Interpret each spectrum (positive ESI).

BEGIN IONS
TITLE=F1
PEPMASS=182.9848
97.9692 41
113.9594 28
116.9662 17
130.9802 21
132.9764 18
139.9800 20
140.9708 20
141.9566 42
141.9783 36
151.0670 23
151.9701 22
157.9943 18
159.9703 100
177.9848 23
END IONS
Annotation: Likely inorganic or metal-containing ion. A better scan would help confirm this. RT = 1.0 min

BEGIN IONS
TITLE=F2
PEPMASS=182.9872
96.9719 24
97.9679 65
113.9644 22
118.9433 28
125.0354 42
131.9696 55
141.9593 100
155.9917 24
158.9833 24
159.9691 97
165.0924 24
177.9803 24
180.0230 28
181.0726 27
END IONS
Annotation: Likely inorganic or metal-containing ion. A better scan would help confirm this. RT = 1.0 min

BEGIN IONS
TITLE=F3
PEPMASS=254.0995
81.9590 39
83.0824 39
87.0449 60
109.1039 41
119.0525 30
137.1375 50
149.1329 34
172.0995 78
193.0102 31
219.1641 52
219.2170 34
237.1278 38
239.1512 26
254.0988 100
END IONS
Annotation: Fragments with one fitting formula: 87.0449 C4H7O2+. No confident formula. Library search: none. RT = 1.5 min

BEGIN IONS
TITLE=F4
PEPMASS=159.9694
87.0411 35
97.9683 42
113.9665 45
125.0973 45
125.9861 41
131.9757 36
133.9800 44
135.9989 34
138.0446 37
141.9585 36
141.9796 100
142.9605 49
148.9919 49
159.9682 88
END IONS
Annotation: Precursor loses H2O to 141.9585. No confident formula. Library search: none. RT = 1.8 min

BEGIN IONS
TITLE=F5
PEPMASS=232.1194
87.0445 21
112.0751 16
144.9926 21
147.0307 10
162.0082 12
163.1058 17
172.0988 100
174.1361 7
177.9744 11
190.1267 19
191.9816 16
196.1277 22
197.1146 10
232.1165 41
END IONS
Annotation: Ion formula probably C10H18NO5+. A better scan would help confirm this. RT = 2.1 min.
Peaks: 87.0445 = C4H7O2+ (C6H11NO3 lost); 112.0751 = C6H10NO+ (C4H8O4 lost); 172.0988 = C8H14NO3+ (C2H4O2 lost); 232.1165 = C10H18NO5+ precursor

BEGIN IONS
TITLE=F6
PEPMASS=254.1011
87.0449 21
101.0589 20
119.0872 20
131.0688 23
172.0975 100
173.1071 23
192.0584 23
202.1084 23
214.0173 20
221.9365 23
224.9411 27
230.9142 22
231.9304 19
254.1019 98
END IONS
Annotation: Ion formula probably C10H17NNaO5+. RT = 2.5 min

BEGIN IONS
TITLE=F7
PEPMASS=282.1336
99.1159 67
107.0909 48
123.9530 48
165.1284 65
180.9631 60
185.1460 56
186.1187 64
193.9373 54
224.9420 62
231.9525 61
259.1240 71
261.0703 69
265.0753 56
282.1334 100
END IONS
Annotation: Fragments with one fitting formula: 99.1159 C7H15+. No confident formula. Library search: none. RT = 3.3 min

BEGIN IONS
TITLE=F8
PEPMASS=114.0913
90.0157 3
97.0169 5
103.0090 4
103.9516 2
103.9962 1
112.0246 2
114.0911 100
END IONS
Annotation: Ion formula probably C6H12NO+. RT = 3.7 min

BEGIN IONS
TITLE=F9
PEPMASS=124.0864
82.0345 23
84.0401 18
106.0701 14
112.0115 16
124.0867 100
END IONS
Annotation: Ion formula probably C6H10N3+. A better scan would help confirm this. RT = 4.2 min

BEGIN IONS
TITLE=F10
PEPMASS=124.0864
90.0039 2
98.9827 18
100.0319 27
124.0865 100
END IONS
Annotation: Ion formula probably C6H10N3+. A better scan would help confirm this. RT = 4.3 min

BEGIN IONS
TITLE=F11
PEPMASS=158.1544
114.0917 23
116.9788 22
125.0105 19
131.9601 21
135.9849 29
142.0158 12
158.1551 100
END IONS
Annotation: Ion formula probably C9H20NO+. RT = 4.6 min

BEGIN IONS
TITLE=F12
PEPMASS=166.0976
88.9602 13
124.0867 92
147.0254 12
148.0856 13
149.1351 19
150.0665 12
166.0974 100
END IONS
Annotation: Ion C8H12N3O+, likely [M+H]+ of C8H11N3O; structure open. RT = 7.2 min.
Structure candidates for C8H11N3O [M+H]+, most likely first: CC(=O)Nc1nc(N)ccc1C (in silico) (0.07); CC(=O)Nc1ccc(C)c(N)n1 (in silico) (0.04); CC(=O)Nc1cc(C)cc(N)n1 (in silico) (0.04); none of these (0.85)
Peaks: 124.0867 = C6H10N3+ (C2H2O lost); 150.0665 = C7H8N3O+ (CH4 lost); 166.0974 = C8H12N3O+ precursor

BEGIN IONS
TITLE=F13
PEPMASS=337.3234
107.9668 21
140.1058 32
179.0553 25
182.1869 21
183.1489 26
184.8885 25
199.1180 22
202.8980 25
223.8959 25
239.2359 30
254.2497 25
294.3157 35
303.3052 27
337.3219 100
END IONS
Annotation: Ion formula probably C21H41N2O+. A better scan would help confirm this. RT = 7.7 min

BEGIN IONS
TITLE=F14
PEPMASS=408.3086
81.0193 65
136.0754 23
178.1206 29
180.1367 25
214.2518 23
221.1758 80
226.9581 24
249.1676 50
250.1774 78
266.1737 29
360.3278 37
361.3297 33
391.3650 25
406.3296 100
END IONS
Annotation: Ion formula probably C24H42NO4+. A better scan would help confirm this. Much of the strong signal is not assigned to this ion. RT = 7.8 min

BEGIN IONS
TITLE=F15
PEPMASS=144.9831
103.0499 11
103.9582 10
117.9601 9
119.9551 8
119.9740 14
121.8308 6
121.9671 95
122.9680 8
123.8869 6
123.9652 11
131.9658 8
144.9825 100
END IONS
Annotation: Reads as iron adduct ion (FeC3H7NO2+). A better scan would help confirm this. RT = 8.3 min

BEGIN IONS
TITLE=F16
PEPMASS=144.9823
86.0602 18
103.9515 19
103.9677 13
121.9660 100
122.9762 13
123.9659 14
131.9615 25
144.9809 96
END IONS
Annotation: Likely inorganic or metal-containing ion. RT = 8.4 min

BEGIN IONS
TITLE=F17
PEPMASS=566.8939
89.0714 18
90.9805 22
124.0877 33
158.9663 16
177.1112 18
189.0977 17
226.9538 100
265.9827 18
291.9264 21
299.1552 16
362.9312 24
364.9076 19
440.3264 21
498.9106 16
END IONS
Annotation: Fragments with one fitting formula: 89.0714 C3H9N2O+. No confident formula. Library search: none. RT = 9.8 min

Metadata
Mass spectrometer: maXis
Method: C18 reversed-phase, positive mode, maXis
Run type: blank
Project: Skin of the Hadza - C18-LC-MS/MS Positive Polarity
